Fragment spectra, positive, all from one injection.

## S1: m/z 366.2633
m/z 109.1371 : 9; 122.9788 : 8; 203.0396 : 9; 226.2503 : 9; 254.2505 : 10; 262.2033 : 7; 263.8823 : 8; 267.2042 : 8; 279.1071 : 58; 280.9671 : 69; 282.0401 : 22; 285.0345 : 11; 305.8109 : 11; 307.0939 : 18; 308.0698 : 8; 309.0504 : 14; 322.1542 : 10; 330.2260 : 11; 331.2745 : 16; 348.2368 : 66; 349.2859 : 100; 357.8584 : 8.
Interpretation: Best ion formula, uncertain: C21H36NO4+. Some main peaks are unassigned, so the spectrum may be mixed. Retention 559 s.

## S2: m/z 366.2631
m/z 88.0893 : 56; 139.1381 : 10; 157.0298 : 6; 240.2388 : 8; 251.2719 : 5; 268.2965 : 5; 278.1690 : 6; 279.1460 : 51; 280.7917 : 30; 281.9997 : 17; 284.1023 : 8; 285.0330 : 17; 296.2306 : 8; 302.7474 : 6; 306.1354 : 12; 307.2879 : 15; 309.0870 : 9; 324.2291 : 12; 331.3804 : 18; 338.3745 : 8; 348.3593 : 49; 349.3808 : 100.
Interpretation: Best ion formula, uncertain: C21H36NO4+. This scan alone may not settle the call. Some main peaks are unassigned, so the spectrum may be mixed. Retention 596 s.

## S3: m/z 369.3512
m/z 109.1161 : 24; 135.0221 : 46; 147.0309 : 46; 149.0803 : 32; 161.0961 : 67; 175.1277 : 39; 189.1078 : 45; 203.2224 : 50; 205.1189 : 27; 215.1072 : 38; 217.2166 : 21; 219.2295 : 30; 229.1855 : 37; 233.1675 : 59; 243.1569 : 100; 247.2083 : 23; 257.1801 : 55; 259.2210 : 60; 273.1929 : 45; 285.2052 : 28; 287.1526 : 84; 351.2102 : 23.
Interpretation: Ion formula C27H45+; adduct and structure open. This scan alone may not settle the call. Some main peaks are unassigned, so the spectrum may be mixed. Retention 601 s.

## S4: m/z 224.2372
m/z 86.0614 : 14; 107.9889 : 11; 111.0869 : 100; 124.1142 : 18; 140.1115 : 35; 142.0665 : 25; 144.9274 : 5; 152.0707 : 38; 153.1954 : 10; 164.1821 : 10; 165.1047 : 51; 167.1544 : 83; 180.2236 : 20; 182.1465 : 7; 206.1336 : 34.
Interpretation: Unassigned. Retention 638 s.

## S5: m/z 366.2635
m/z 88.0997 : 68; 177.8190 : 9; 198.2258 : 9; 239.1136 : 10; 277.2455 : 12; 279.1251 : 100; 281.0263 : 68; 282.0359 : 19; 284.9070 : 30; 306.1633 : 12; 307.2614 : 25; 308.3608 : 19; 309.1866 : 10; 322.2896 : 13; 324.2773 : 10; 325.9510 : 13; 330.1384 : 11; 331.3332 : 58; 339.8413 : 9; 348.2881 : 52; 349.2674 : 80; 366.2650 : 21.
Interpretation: Best ion formula, uncertain: C21H36NO4+. Some main peaks are unassigned, so the spectrum may be mixed. Retention 656 s.

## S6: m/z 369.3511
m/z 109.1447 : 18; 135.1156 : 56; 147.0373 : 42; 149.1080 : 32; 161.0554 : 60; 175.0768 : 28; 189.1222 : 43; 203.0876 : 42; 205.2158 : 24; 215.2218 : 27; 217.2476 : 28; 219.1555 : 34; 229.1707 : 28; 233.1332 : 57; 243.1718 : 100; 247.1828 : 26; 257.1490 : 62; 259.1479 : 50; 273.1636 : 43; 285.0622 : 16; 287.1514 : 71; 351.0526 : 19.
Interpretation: Ion formula C27H45+; adduct and structure open. This scan alone may not settle the call. Some main peaks are unassigned, so the spectrum may be mixed. Retention 659 s.

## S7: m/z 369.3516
m/z 95.0853 : 5 C7H11+; 109.1010 : 6 C8H13+; 123.1169 : 3 C9H15+; 128.9536 : 19; 135.1169 : 10 C10H15+; 147.1169 : 13 C11H15+; 149.1326 : 6 C11H17+; 161.1326 : 14 C12H17+; 163.1483 : 3 C12H19+; 175.1482 : 6 C13H19+; 189.1640 : 4 C14H21+; 203.1797 : 4 C15H23+; 215.1796 : 5 C16H23+; 229.1958 : 3 C17H25+; 233.2266 : 4 C17H29+; 243.2108 : 5 C18H27+; 247.2423 : 3 C18H31+; 257.2266 : 5 C19H29+; 259.2419 : 6 C19H31+; 273.2579 : 3 C20H33+; 287.2737 : 4 C21H35+; 369.3515 : 100 precursor.
Interpretation: [M+H-H2O]+ of C27H46O; best candidate, uncertain: Cholesterol, CC(C)CCCC(C)C1CCC2C3CC=C4CC(O)CCC4(C)C3CCC12C. Confidence 0.61. Retention 816 s.
Candidates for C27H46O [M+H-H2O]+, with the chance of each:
  Cholesterol, CC(C)CCCC(C)C1CCC2C3CC=C4CC(O)CCC4(C)C3CCC12C (0.61)
  other (0.39)

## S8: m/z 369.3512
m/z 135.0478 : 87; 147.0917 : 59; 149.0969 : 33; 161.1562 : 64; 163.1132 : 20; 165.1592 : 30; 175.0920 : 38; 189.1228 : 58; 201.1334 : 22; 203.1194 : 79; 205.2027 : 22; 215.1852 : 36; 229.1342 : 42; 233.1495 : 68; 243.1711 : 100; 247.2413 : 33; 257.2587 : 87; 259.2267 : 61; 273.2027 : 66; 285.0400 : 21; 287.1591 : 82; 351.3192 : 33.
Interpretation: Ion formula C27H45+; adduct and structure open. This scan alone may not settle the call. Some main peaks are unassigned, so the spectrum may be mixed. Retention 891 s.

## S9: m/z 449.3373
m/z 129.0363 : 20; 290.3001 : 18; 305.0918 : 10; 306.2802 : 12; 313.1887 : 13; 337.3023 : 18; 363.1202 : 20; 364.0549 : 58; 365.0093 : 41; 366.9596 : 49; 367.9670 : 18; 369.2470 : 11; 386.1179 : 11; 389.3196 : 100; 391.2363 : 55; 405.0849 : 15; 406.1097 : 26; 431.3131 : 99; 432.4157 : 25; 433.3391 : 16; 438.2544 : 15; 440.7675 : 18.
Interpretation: Best ion formula, uncertain: C26H45N2O4+. This scan alone may not settle the call. Some main peaks are unassigned, so the spectrum may be mixed. Retention 914 s.

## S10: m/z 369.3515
m/z 95.0853 : 3 C7H11+; 109.1009 : 4 C8H13+; 123.1167 : 2 C9H15+; 128.9535 : 18; 135.1168 : 7 C10H15+; 147.1168 : 7 C11H15+; 149.1323 : 4 C11H17+; 161.1326 : 9 C12H17+; 163.1483 : 2 C12H19+; 175.1481 : 5 C13H19+; 189.1635 : 4 C14H21+; 203.1795 : 4 C15H23+; 215.1793 : 4 C16H23+; 229.1945 : 2 C17H25+; 233.2266 : 3 C17H29+; 243.2107 : 5 C18H27+; 257.2267 : 5 C19H29+; 259.2415 : 5 C19H31+; 273.2574 : 3 C20H33+; 287.2722 : 3; 327.0773 : 3; 369.3513 : 100 precursor.
Interpretation: [M+H-H2O]+ of C27H46O; best candidate, uncertain: Cholesterol, CC(C)CCCC(C)C1CCC2C3CC=C4CC(O)CCC4(C)C3CCC12C. Class: Steroids and steroid derivatives. Confidence 0.58. Retention 927 s.
Candidates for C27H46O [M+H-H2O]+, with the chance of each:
  Cholesterol, CC(C)CCCC(C)C1CCC2C3CC=C4CC(O)CCC4(C)C3CCC12C (0.58)
  other (0.42)

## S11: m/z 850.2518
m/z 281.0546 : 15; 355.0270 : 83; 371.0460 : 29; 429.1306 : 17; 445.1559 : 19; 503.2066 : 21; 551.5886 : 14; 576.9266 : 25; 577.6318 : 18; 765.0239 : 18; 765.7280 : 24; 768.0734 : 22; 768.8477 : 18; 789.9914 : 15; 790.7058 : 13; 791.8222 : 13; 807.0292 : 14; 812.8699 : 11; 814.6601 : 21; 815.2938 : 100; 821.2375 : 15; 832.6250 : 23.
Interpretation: Likely siloxane background ion. This scan alone may not settle the call. Confidence 0.93. Retention 952 s.

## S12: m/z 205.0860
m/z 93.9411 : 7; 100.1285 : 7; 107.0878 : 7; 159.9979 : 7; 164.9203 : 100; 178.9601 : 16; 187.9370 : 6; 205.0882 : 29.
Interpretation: Likely inorganic or metal-containing ion. This scan alone may not settle the call. Confidence 0.76. Retention 958 s.

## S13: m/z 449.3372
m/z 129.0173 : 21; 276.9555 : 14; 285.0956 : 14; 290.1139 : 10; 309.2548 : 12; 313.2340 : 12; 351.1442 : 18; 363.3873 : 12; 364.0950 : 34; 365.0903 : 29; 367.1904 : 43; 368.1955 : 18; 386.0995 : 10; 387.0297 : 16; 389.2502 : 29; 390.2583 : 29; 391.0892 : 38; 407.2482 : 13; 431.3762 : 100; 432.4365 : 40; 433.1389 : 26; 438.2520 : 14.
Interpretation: Best ion formula, uncertain: C26H45N2O4+. This scan alone may not settle the call. Some main peaks are unassigned, so the spectrum may be mixed. Retention 969 s.

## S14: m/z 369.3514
m/z 95.0852 : 4 C7H11+; 109.1009 : 5 C8H13+; 123.1167 : 4 C9H15+; 128.9535 : 14; 135.1168 : 9 C10H15+; 147.1168 : 10 C11H15+; 149.1323 : 5 C11H17+; 161.1325 : 12 C12H17+; 163.1481 : 3 C12H19+; 175.1482 : 7 C13H19+; 189.1640 : 4 C14H21+; 203.1790 : 5 C15H23+; 215.1792 : 5 C16H23+; 229.1958 : 3 C17H25+; 233.2265 : 3 C17H29+; 243.2106 : 6 C18H27+; 257.2266 : 5 C19H29+; 259.2421 : 5 C19H31+; 273.2574 : 3 C20H33+; 287.2733 : 4 C21H35+; 327.0793 : 3; 369.3513 : 100 precursor.
Interpretation: [M+H-H2O]+ of C27H46O; best candidate, uncertain: Cholesterol, CC(C)CCCC(C)C1CCC2C3CC=C4CC(O)CCC4(C)C3CCC12C. Confidence 0.61. Retention 974 s.
Candidates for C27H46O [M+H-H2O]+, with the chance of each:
  Cholesterol, CC(C)CCCC(C)C1CCC2C3CC=C4CC(O)CCC4(C)C3CCC12C (0.61)
  other (0.39)

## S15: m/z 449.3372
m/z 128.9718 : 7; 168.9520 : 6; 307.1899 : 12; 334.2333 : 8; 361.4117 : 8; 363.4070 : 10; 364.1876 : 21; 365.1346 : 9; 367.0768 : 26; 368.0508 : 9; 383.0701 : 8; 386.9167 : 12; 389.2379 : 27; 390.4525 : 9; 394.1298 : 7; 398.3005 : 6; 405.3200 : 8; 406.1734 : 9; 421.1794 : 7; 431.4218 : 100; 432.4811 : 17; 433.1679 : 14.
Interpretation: Best ion formula, uncertain: C26H45N2O4+. This scan alone may not settle the call. Some main peaks are unassigned, so the spectrum may be mixed. Retention 1013 s.

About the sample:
MS platform: LTQ Velos ETD
Run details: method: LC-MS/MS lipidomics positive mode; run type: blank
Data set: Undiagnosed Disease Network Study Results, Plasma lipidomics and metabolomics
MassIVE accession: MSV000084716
